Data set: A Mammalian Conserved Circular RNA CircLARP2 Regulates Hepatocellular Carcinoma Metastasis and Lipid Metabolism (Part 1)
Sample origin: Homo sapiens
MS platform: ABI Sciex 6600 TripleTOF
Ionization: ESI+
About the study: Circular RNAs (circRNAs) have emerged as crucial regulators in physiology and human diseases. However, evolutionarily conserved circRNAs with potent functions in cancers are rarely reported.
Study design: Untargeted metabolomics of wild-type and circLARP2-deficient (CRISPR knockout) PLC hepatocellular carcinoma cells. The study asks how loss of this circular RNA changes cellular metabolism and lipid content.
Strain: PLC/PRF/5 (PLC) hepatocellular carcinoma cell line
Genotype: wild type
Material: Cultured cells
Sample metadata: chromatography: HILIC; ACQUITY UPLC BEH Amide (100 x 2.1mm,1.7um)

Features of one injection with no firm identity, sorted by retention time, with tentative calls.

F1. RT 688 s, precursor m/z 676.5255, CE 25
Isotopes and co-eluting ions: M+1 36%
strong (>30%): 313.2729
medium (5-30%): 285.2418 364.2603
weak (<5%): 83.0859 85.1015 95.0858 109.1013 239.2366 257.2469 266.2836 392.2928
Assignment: The ion is C37H75NO7P+.

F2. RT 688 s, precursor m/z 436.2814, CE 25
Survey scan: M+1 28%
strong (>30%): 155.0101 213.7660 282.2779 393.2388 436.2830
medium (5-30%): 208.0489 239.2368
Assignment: The ion is C21H43NO6P+.

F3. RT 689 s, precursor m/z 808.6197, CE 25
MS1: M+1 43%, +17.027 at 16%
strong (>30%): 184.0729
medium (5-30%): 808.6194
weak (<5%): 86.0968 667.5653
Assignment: Ion formula probably C47H87NO7P+. Confidence 0.87.
Peak formulas, by exact mass: 184.0729 C5H15NO4P+; 808.6194 C47H87NO7P+ precursor

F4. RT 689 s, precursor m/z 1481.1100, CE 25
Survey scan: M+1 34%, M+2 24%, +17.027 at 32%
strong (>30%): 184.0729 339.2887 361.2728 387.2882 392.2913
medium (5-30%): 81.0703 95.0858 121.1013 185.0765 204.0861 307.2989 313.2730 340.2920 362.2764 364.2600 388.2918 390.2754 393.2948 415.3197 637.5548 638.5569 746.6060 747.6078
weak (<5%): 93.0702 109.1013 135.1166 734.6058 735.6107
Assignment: Low-mass fragments fit 121.1013 C9H13+, 95.0858 C7H11+, 81.0703 C6H9+. Formula: undetermined. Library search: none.

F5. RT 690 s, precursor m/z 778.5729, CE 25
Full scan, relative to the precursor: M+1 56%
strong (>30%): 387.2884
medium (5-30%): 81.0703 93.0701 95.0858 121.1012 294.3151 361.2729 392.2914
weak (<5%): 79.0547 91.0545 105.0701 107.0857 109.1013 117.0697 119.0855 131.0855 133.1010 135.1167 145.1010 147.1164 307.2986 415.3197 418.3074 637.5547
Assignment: The ion is C45H81NO7P+.

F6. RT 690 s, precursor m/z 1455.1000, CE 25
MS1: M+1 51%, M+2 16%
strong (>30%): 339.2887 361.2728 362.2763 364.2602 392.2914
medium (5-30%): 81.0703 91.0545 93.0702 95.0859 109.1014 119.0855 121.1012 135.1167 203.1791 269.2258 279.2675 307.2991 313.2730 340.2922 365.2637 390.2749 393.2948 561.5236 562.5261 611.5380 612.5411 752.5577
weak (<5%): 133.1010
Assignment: Low-mass fragments fit 135.1167 C10H15+, 121.1012 C9H13+, 119.0855 C9H11+, 109.1014 C8H13+, 95.0859 C7H11+, 93.0702 C7H9+, 91.0545 C7H7+, 81.0703 C6H9+. Formula: undetermined. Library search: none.

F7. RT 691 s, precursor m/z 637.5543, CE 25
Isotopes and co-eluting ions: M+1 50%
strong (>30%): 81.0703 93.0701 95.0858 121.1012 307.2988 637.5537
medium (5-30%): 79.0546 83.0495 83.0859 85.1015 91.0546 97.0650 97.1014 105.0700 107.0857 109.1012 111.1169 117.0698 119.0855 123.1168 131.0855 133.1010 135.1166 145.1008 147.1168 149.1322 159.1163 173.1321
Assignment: Ion formula probably C43H73O3+.
Peak formulas, by exact mass: 79.0546 C6H7+; 81.0703 C6H9+; 83.0495 C5H7O+; 83.0859 C6H11+; 85.1015 C6H13+; 91.0546 C7H7+; 93.0701 C7H9+; 95.0858 C7H11+; 97.0650 C6H9O+; 97.1014 C7H13+; 105.0700 C8H9+; 107.0857 C8H11+; 109.1012 C8H13+; 111.1169 C8H15+; 117.0698 C9H9+; 119.0855 C9H11+; 121.1012 C9H13+; 123.1168 C9H15+; 131.0855 C10H11+; 133.1010 C10H13+; 135.1166 C10H15+; 145.1008 C11H13+; 147.1168 C11H15+; 149.1322 C11H17+; 159.1163 C12H15+; 173.1321 C13H17+; 307.2988 C21H39O+; 637.5537 C43H73O3+ precursor

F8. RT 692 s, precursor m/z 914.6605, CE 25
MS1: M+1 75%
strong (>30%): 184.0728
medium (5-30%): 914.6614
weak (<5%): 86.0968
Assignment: Ion C54H93NO8P+, likely [M+H]+ of C54H92NO8P; structure open. Confidence 0.88.
Peak formulas, by exact mass: 86.0968 C5H12N+; 184.0728 C5H15NO4P+; 914.6614 C54H93NO8P+ precursor

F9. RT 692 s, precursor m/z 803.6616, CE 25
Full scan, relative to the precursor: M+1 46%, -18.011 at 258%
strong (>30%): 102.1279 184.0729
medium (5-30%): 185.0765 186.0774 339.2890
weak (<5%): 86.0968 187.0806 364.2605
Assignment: Ion formula probably C45H92N2O7P+. This scan alone may not settle the call. Confidence 0.70.
Peak formulas, by exact mass: 86.0968 C5H12N+; 102.1279 C6H16N+; 184.0729 C5H15NO4P+; 339.2890 C21H39O3+

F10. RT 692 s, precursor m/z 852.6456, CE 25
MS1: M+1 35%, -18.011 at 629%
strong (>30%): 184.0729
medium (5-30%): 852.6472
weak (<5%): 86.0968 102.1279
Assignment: Ion formula probably C49H91NO8P+.
Peak formulas, by exact mass: 184.0729 C5H15NO4P+; 852.6472 C49H91NO8P+ precursor

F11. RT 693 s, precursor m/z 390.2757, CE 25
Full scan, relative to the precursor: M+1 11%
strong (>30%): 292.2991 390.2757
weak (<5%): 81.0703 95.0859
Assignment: The ion is C20H41NO4P+.

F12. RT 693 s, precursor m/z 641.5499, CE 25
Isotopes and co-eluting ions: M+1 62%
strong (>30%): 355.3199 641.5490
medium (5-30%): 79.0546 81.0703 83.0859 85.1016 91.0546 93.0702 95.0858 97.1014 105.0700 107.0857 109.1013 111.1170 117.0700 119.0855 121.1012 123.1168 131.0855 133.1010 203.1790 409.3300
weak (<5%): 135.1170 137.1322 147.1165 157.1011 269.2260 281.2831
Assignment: Ion formula probably C42H73O4+.
Peak formulas, by exact mass: 79.0546 C6H7+; 81.0703 C6H9+; 83.0859 C6H11+; 85.1016 C6H13+; 91.0546 C7H7+; 93.0702 C7H9+; 95.0858 C7H11+; 97.1014 C7H13+; 105.0700 C8H9+; 107.0857 C8H11+; 109.1013 C8H13+; 111.1170 C8H15+; 117.0700 C9H9+; 119.0855 C9H11+; 121.1012 C9H13+; 123.1168 C9H15+; 131.0855 C10H11+; 133.1010 C10H13+; 147.1165 C11H15+; 203.1790 C15H23+; 269.2260 C20H29+; 281.2831 C19H37O+; 355.3199 C22H43O3+; 641.5490 C42H73O4+ precursor

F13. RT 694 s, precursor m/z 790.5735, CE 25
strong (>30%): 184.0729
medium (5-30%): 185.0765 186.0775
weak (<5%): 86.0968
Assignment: Ion formula probably C44H82NNaO7P+. Confidence 0.74. The spectrum may be mixed.

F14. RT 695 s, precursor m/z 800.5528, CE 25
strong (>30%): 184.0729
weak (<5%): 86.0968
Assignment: A weak lead: PC 34:0, C42H84NO8P, [M+K]+. This ion alone may not settle the call. Confidence 0.61. The spectrum may be mixed.

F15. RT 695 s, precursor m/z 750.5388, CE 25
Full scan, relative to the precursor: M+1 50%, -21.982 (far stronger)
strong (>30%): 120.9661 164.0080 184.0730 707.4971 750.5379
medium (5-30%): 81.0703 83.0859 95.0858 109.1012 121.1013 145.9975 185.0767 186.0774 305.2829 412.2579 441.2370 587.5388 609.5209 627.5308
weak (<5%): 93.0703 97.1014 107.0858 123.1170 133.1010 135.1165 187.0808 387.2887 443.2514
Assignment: Ion formula probably C41H78NNaO7P+. This ion alone may not settle the call. Confidence 0.87.
Peak formulas, by exact mass: 81.0703 C6H9+; 83.0859 C6H11+; 95.0858 C7H11+; 97.1014 C7H13+; 109.1012 C8H13+; 121.1013 C9H13+; 133.1010 C10H13+; 135.1165 C10H15+; 145.9975 C2H6NNaO3P+; 164.0080 C2H8NNaO4P+; 387.2887 C25H39O3+; 412.2579 C20H40NNaO4P+; 441.2370 C21H39NaO6P+; 609.5209 C39H70NaO3+; 627.5308 C39H72NaO4+; 707.4971 C39H73NaO7P+ loss of C2H5N; 750.5379 C41H78NNaO7P+ precursor

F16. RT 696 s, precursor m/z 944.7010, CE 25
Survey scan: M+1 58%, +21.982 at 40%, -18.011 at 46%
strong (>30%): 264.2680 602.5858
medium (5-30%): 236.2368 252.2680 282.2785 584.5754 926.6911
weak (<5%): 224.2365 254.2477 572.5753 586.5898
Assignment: Probably Hex2Cer 40:2;O2, C52H97NO13, as [M+H]+. Confidence 0.70.
Peak formulas, by exact mass: 236.2368 C16H30N+; 252.2680 C17H34N+; 264.2680 C18H34N+; 282.2785 C18H36NO+; 572.5753 C39H74NO+; 584.5754 C40H74NO+; 602.5858 C40H76NO2+; 926.6911 C52H96NO12+ loss of H2O

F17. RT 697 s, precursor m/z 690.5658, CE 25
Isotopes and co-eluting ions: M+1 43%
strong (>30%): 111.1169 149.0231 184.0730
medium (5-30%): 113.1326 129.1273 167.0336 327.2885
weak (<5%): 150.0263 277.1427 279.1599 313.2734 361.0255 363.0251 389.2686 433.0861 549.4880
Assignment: Low-mass fragments fit 149.0231 C8H5O3+, 129.1273 C8H17O+, 113.1326 C8H17+, 111.1169 C8H15+. Formula: undetermined. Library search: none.

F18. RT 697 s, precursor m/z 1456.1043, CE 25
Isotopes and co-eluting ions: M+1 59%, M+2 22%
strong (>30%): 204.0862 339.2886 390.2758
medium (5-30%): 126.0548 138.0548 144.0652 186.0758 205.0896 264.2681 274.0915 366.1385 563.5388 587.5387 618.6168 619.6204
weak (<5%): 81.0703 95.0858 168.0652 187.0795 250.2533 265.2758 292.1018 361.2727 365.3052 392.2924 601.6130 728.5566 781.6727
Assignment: Probably PE O-36:3, C41H78NO7P, as [2M+H]+. This ion alone may not settle the call. Confidence 0.81.
Peak formulas, by exact mass: 126.0548 C6H8NO2+; 138.0548 C7H8NO2+; 144.0652 C6H10NO3+; 186.0758 C8H12NO4+; 204.0862 C8H14NO5+; 264.2681 C18H34N+; 339.2886 C21H39O3+; 366.1385 C18H26NO3P2+; 390.2758 C20H41NO4P+

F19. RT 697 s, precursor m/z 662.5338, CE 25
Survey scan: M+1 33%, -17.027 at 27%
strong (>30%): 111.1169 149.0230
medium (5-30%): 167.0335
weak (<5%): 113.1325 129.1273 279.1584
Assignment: Low-mass fragments fit 149.0230 C8H5O3+, 111.1169 C8H15+. Formula: undetermined. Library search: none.
